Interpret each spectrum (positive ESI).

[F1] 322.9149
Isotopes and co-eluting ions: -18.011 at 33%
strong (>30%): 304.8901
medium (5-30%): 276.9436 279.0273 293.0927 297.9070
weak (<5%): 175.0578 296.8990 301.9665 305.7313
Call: Likely inorganic or metal-containing ion. Retention time: 6382 s. CE 35.

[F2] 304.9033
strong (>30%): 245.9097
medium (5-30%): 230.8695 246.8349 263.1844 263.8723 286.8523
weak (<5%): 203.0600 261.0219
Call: Likely inorganic or metal-containing ion. Retention time: 6400 s. CE 35.

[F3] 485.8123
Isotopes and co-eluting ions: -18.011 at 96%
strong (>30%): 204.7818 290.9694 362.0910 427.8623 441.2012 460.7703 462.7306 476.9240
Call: Likely inorganic or metal-containing ion. Retention time: 6409 s. CE 35.

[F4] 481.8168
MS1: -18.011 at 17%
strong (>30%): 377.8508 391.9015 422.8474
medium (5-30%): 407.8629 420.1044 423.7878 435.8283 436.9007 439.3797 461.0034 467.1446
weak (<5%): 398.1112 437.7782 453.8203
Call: Likely inorganic or metal-containing ion. Retention time: 6408 s. CE 35.

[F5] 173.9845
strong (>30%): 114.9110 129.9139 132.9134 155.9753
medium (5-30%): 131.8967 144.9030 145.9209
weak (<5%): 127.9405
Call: Likely inorganic or metal-containing ion. The spectrum may be mixed. Retention time: 6369 s. CE 35.

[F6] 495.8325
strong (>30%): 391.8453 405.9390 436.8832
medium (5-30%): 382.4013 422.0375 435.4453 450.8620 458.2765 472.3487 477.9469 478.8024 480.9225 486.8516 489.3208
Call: Likely inorganic or metal-containing ion. Retention time: 6377 s. CE 35.

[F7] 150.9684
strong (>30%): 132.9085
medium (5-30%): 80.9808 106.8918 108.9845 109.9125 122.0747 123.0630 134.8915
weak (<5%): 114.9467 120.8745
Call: Likely inorganic or metal-containing ion. The spectrum may be mixed. Retention time: 6386 s. CE 35.

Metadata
Listed for the study as a whole: Petroselinum crispum, blank sample
Mass spectrometer: LTQ-FT (Thermo Fisher Scientific)
Sample: cultivar: Paramount; treatment: greenhouse grown, 34S labeled; organism: Petroselinum crispum
Project: LC-MS analysis of parsley
